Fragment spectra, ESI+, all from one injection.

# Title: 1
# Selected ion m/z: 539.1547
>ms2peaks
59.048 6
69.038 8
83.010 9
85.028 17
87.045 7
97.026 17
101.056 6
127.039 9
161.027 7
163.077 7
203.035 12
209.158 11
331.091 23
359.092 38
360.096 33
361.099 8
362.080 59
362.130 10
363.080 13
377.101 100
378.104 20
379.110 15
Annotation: Ion formula probably C28H27O11+. A better scan would help confirm this. Elutes at 6.9 min.

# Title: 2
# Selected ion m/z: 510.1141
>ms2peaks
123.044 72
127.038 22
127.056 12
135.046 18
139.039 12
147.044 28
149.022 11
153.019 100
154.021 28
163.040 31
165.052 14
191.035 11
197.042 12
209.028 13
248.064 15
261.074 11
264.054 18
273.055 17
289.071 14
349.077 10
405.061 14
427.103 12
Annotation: Small ions: 123.044 C7H7O2+. Elutes at 7.0 min.

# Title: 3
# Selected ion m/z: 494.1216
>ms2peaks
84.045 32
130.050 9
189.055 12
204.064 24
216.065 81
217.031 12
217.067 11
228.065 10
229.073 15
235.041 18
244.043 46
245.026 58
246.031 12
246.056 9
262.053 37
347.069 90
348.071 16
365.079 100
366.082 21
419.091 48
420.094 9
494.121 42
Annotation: Likely formula C21H23N3O9S ([M+H]+, ion C21H24N3O9S+). (p = 0.79). Elutes at 7.0 min.
Candidates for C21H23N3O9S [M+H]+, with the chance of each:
  CC1=C(SCC(NC(=O)CCC(N)C(=O)O)C(=O)NCC(=O)O)C(=O)c2c(O)cccc2C1=O, p=0.50
  none of these, p=0.50
Annotated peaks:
  84.045 C4H6NO+
  130.050 C5H8NO3+
  204.064 C11H10NO3+
  217.031 C12H9O2S+
  229.073 C7H17O6S+
  235.041 C12H11O3S+
  244.043 C13H10NO2S+
  245.026 C13H9O3S+
  262.053 C13H12NO3S+
  347.069 C16H15N2O5S+
  365.079 C16H17N2O6S+
  419.091 C19H19N2O7S+
  494.121 C21H24N3O9S+ (precursor)

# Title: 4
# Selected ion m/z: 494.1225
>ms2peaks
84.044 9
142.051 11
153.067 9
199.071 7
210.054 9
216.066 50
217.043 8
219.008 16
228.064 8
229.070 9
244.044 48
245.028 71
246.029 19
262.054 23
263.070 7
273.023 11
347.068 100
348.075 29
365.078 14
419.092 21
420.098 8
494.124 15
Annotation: Likely formula C21H23N3O9S ([M+H]+, ion C21H24N3O9S+). (p = 0.77). Elutes at 6.9 min.
Candidates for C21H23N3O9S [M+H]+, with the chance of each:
  CC1=C(SCC(NC(=O)CCC(N)C(=O)O)C(=O)NCC(=O)O)C(=O)c2c(O)cccc2C1=O, p=0.50
  none of these, p=0.50
Annotated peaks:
  84.044 C4H6NO+
  142.051 C6H8NO3+
  199.071 C8H11N2O4+
  216.066 C12H10NO3+
  217.043 C11H9N2OS+
  229.070 C10H13O6+
  244.044 C9H10NO7+
  245.028 C9H9O8+
  262.054 C9H12NO8+
  273.023 C10H9O9+
  347.068 C16H15N2O5S+
  348.075 C13H18NO8S+
  365.078 C16H17N2O6S+
  419.092 C19H19N2O7S+
  494.124 C21H24N3O9S+ (precursor)

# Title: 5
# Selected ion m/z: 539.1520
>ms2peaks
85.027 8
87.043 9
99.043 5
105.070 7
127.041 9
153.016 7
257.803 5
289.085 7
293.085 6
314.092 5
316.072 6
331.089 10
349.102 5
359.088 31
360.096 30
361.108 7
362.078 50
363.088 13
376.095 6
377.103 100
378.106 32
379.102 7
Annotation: Likely formula C28H26O11 ([M+H]+, ion C28H27O11+). A better scan would help confirm this. (p = 0.73). Elutes at 6.9 min.
Annotated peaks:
  85.027 C4H5O2+
  87.043 C4H7O2+
  99.043 C5H7O2+
  105.070 C8H9+
  289.085 C19H13O3+
  293.085 C11H17O9+
  362.078 C21H14O6+•
  377.103 C22H17O6+
  379.102 C18H19O9+

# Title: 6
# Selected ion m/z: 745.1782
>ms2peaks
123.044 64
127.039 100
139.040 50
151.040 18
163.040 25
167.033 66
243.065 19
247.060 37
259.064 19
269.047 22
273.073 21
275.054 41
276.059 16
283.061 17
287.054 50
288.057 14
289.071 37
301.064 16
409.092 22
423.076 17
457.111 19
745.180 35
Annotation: Likely formula C38H32O16 ([M+H]+, ion C38H33O16+). (p = 0.72). Elutes at 6.9 min.
Annotated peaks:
  123.044 C7H7O2+
  127.039 C6H7O3+
  167.033 C8H7O4+
  243.065 C14H11O4+
  247.060 C13H11O5+
  259.064 C7H15O10+
  275.054 C14H11O6+
  287.054 C15H11O6+
  289.071 C15H13O6+
  409.092 C22H17O8+
  423.076 C15H19O14+
  457.111 C23H21O10+
  745.180 C38H33O16+ (precursor)

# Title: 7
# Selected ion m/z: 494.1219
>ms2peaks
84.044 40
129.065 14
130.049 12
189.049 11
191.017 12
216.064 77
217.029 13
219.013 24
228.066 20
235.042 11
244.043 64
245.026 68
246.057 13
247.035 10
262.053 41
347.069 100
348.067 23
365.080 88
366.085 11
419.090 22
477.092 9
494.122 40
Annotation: Likely formula C21H23N3O9S ([M+H]+, ion C21H24N3O9S+). (p = 0.79). Elutes at 6.9 min.
Candidates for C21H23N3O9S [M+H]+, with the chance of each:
  CC1=C(SCC(NC(=O)CCC(N)C(=O)O)C(=O)NCC(=O)O)C(=O)c2c(O)cccc2C1=O, p=0.50
  none of these, p=0.50
Annotated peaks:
  84.044 C4H6NO+
  129.065 C5H9N2O2+
  130.049 C5H8NO3+
  189.049 C6H9N2O5+
  191.017 C4H5N3O6+•
  219.013 C7H7O8+
  235.042 C12H11O3S+
  244.043 C13H10NO2S+
  245.026 C13H9O3S+
  247.035 C11H7N2O5+
  262.053 C13H12NO3S+
  347.069 C16H15N2O5S+
  348.067 C20H14NO3S+
  365.080 C16H17N2O6S+
  419.090 C19H19N2O7S+
  494.122 C21H24N3O9S+ (precursor)

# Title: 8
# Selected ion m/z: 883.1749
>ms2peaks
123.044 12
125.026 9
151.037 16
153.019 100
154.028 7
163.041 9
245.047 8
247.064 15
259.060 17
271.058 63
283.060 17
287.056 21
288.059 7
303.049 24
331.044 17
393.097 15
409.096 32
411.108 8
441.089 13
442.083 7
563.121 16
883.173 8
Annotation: Small ions: 123.044 C7H7O2+. Elutes at 6.9 min.

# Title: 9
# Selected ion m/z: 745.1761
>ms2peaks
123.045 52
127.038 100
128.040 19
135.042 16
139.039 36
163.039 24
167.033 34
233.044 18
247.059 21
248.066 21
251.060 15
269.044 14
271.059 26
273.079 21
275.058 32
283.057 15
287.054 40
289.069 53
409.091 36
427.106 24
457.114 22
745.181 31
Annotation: Likely formula C38H32O16 ([M+H]+, ion C38H33O16+). (p = 0.74). Elutes at 6.9 min.
Annotated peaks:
  123.045 C7H7O2+
  127.038 C6H7O3+
  139.039 C7H7O3+
  163.039 C9H7O3+
  167.033 C8H7O4+
  233.044 C12H9O5+
  247.059 C13H11O5+
  248.066 C13H12O5+•
  269.044 C15H9O5+
  271.059 C15H11O5+
  287.054 C15H11O6+
  289.069 C15H13O6+
  409.091 C22H17O8+
  457.114 C23H21O10+
  745.181 C38H33O16+ (precursor)

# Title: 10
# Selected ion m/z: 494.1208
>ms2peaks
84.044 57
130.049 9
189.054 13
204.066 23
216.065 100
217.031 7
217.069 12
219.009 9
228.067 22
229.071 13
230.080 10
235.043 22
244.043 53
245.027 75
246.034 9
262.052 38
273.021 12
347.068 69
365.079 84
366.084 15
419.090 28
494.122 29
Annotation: Likely formula C21H23N3O9S ([M+H]+, ion C21H24N3O9S+). (p = 0.79). Elutes at 7.0 min.
Candidates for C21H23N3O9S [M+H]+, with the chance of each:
  CC1=C(SCC(NC(=O)CCC(N)C(=O)O)C(=O)NCC(=O)O)C(=O)c2c(O)cccc2C1=O, p=0.50
  none of these, p=0.50
Annotated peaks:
  84.044 C4H6NO+
  130.049 C5H8NO3+
  189.054 C11H9O3+
  204.066 C11H10NO3+
  217.031 C12H9O2S+
  229.071 C10H13O6+
  244.043 C13H10NO2S+
  245.027 C13H9O3S+
  262.052 C13H12NO3S+
  273.021 C14H9O4S+
  347.068 C16H15N2O5S+
  365.079 C16H17N2O6S+
  419.090 C19H19N2O7S+
  494.122 C21H24N3O9S+ (precursor)

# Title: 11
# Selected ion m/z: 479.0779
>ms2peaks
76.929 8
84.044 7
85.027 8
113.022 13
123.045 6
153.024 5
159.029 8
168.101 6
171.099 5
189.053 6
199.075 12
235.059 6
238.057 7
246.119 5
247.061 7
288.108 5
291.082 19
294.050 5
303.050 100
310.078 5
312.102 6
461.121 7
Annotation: Tentatively Quercetin-3-O-glucuronide, O=C(O)C1OC(Oc2c(-c3ccc(O)c(O)c3)oc3cc(O)cc(O)c3c2=O)C(O)C(O)C1O or a related isomer (C21H18O13, [M+H]+). A better scan would help confirm this. (p = 0.51). Elutes at 7.0 min.
Candidates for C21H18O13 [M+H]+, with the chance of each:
  Quercetin-3-O-glucuronide, O=C(O)C1OC(Oc2c(-c3ccc(O)c(O)c3)oc3cc(O)cc(O)c3c2=O)C(O)C(O)C1O, p=0.21
  none of these, p=0.79
Annotated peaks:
  113.022 C5H5O3+
  123.045 C7H7O2+
  159.029 C6H7O5+
  199.075 C13H11O2+
  235.059 C12H11O5+
  247.061 C13H11O5+
  303.050 C15H11O7+

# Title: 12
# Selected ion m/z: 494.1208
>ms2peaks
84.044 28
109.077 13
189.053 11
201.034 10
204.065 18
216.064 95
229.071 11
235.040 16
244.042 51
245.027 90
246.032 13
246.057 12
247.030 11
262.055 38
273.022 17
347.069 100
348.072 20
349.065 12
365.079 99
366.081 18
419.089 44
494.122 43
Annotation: Likely formula C21H23N3O9S ([M+H]+, ion C21H24N3O9S+). (p = 0.79). Elutes at 7.0 min.
Candidates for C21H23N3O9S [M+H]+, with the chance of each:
  CC1=C(SCC(NC(=O)CCC(N)C(=O)O)C(=O)NCC(=O)O)C(=O)c2c(O)cccc2C1=O, p=0.50
  none of these, p=0.50
Annotated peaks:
  84.044 C4H6NO+
  204.065 C11H10NO3+
  216.064 C4H14N3O5S+
  229.071 C10H13O6+
  244.042 C13H10NO2S+
  245.027 C13H9O3S+
  262.055 C9H12NO8+
  347.069 C16H15N2O5S+
  365.079 C16H17N2O6S+
  419.089 C19H19N2O7S+
  494.122 C21H24N3O9S+ (precursor)

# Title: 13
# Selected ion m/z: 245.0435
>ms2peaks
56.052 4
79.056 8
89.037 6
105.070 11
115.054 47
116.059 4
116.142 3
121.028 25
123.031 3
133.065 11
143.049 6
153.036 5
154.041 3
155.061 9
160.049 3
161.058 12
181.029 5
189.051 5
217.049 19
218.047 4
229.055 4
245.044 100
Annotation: The ion is C13H9O5+. A better scan would help confirm this. (p = 0.93). Elutes at 6.9 min.
Candidates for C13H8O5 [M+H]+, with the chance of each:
  Urolithin C, O=c1oc2cc(O)ccc2c2cc(O)c(O)cc12, p=0.03
  3,4,5-Trihydroxy-9H-xanthen-9-one, O=c1c2cccc(O)c2oc2c(O)c(O)ccc12, p=0.03
  5-hydroxy-2-(hydroxymethyl)benzo[f][1]benzofuran-4,9-dione, O=C1c2cccc(O)c2C(=O)c2cc(CO)oc21, p=0.03
  1,2,5-Trihydroxyxanthone, O=c1c2cccc(O)c2oc2ccc(O)c(O)c12, p=0.03
  none of these, p=0.88
Annotated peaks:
  115.054 C9H7+
  121.028 C7H5O2+
  143.049 C10H7O+
  217.049 C12H9O4+
  245.044 C13H9O5+ (precursor)

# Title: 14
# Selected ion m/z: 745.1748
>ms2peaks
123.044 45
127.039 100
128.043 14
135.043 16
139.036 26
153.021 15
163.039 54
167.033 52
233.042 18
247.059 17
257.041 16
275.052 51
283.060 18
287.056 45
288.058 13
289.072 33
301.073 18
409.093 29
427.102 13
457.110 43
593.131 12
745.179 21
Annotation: Likely formula C38H32O16 ([M+H]+, ion C38H33O16+). (p = 0.74). Elutes at 6.9 min.
Annotated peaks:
  123.044 C7H7O2+
  127.039 C6H7O3+
  135.043 C8H7O2+
  163.039 C9H7O3+
  167.033 C8H7O4+
  247.059 C13H11O5+
  283.060 C16H11O5+
  287.056 C15H11O6+
  409.093 C22H17O8+
  427.102 C22H19O9+
  457.110 C23H21O10+
  745.179 C38H33O16+ (precursor)

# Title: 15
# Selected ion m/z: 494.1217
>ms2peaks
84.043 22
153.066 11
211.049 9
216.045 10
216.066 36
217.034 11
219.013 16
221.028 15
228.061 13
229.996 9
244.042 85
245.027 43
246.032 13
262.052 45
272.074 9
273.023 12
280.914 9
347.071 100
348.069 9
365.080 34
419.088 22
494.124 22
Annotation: Likely formula C21H23N3O9S ([M+H]+, ion C21H24N3O9S+). (p = 0.77). Elutes at 6.9 min.
Candidates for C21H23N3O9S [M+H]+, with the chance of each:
  CC1=C(SCC(NC(=O)CCC(N)C(=O)O)C(=O)NCC(=O)O)C(=O)c2c(O)cccc2C1=O, p=0.50
  none of these, p=0.50
Annotated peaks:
  84.043 C4H6NO+
  153.066 C7H9N2O2+
  211.049 C12H7N2O2+
  216.045 C3H10N3O8+
  216.066 C12H10NO3+
  217.034 C8H9O7+
  219.013 C7H7O8+
  228.061 C8H10N3O5+
  229.996 C4H8NO8S+
  245.027 C13H9O3S+
  262.052 C13H12NO3S+
  272.074 C15H14NO2S+
  273.023 C10H9O9+
  365.080 C16H17N2O6S+
  419.088 C19H19N2O7S+
  494.124 C21H24N3O9S+ (precursor)

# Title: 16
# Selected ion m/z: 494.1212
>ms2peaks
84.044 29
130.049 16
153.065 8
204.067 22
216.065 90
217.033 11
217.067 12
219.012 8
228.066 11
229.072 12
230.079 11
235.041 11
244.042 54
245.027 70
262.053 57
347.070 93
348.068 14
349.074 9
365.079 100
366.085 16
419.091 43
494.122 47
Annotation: Likely formula C21H23N3O9S ([M+H]+, ion C21H24N3O9S+). (p = 0.79). Elutes at 7.0 min.
Candidates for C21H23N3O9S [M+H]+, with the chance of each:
  CC1=C(SCC(NC(=O)CCC(N)C(=O)O)C(=O)NCC(=O)O)C(=O)c2c(O)cccc2C1=O, p=0.50
  none of these, p=0.50
Annotated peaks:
  84.044 C4H6NO+
  130.049 C5H8NO3+
  153.065 C7H9N2O2+
  230.079 C5H16N3O5S+
  235.041 C12H11O3S+
  244.042 C13H10NO2S+
  245.027 C13H9O3S+
  262.053 C13H12NO3S+
  347.070 C16H15N2O5S+
  348.068 C20H14NO3S+
  365.079 C16H17N2O6S+
  419.091 C19H19N2O7S+
  494.122 C21H24N3O9S+ (precursor)

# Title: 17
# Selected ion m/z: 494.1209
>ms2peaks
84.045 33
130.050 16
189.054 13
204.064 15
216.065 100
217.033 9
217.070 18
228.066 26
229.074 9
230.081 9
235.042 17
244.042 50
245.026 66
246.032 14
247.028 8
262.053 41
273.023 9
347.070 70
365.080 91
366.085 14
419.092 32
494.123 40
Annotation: Ion formula probably C21H24N3O9S+. (p = 0.55). Elutes at 7.0 min.
Candidates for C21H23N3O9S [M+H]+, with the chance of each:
  CC1=C(SCC(NC(=O)CCC(N)C(=O)O)C(=O)NCC(=O)O)C(=O)c2c(O)cccc2C1=O, p=0.13
  none of these, p=0.87
Annotated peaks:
  84.045 C4H6NO+
  130.050 C5H8NO3+
  189.054 C11H9O3+
  217.033 C8H9O7+
  229.074 C7H17O6S+
  230.081 C13H12NO3+
  235.042 C12H11O3S+
  244.042 C13H10NO2S+
  245.026 C13H9O3S+
  262.053 C13H12NO3S+
  273.023 C10H9O9+
  347.070 C16H15N2O5S+
  365.080 C16H17N2O6S+
  419.092 C19H19N2O7S+
  494.123 C21H24N3O9S+ (precursor)

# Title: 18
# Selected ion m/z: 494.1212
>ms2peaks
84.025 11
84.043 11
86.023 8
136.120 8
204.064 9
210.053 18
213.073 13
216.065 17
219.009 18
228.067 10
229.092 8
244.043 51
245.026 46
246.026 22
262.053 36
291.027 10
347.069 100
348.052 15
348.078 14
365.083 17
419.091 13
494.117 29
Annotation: Likely formula C21H23N3O9S ([M+H]+, ion C21H24N3O9S+). Class: Carboxylic acids and derivatives. (p = 0.76). Elutes at 6.9 min.
Candidates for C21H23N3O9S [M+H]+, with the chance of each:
  CC1=C(SCC(NC(=O)CCC(N)C(=O)O)C(=O)NCC(=O)O)C(=O)c2c(O)cccc2C1=O, p=0.50
  none of these, p=0.50
Annotated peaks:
  86.023 C3H4NO2+
  204.064 C11H10NO3+
  210.053 C5H12N3O4S+
  213.073 C14H13S+
  229.092 C7H17O8+
  244.043 C13H10NO2S+
  245.026 C13H9O3S+
  246.026 C11H6N2O5+•
  262.053 C13H12NO3S+
  291.027 C9H11N2O7S+
  347.069 C16H15N2O5S+
  348.052 C16H14NO6S+
  348.078 C19H14N3O2S+
  419.091 C19H19N2O7S+
  494.117 C21H24N3O9S+ (precursor)

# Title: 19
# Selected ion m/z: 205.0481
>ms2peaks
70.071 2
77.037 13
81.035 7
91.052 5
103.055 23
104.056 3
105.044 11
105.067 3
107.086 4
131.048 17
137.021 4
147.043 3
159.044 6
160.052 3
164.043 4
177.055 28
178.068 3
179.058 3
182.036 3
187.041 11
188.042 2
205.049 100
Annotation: Ion formula probably C11H9O4+. (p = 0.73). Elutes at 6.9 min.
Annotated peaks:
  103.055 C8H7+
  131.048 C9H7O+
  147.043 C9H7O2+
  159.044 C10H7O2+
  177.055 C10H9O3+
  205.049 C11H9O4+ (precursor)

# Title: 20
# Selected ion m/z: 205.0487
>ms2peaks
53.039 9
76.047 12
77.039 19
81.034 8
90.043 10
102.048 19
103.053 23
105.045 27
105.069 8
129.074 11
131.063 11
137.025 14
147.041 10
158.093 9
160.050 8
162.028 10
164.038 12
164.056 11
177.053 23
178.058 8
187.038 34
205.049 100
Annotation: The ion is C11H9O4+. Elutes at 6.9 min.

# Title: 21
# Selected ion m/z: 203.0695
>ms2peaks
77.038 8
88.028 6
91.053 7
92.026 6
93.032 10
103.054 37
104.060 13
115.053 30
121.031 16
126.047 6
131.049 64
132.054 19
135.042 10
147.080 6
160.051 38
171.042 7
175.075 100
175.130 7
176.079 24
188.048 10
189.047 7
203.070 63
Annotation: Ion formula probably C12H11O3+. The call may need more than this one scan. (p = 0.84). Elutes at 7.1 min.
Annotated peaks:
  77.038 C6H5+
  103.054 C8H7+
  115.053 C9H7+
  131.049 C9H7O+
  147.080 C10H11O+
  160.051 C10H8O2+•
  175.075 C11H11O2+
  203.070 C12H11O3+ (precursor)

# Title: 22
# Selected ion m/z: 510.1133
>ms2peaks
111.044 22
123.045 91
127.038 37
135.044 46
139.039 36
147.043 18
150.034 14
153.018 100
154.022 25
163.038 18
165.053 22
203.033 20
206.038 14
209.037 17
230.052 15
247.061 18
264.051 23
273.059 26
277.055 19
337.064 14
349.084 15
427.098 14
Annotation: Small ions: 139.039 C7H7O3+, 111.044 C6H7O2+. Elutes at 6.9 min.

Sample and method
Species: Nepenthes x ventrata
Instrument: Bruker Daltonics maXis series
Preparation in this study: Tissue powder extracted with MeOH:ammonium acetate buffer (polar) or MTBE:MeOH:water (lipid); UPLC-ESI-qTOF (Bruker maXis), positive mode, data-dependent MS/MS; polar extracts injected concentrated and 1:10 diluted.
Treatment: untreated (no prey)
Method: concentrated injection, positive mode
Extract: polar (methanol buffer)
Material: leaf blade
Time: 72 h
Study: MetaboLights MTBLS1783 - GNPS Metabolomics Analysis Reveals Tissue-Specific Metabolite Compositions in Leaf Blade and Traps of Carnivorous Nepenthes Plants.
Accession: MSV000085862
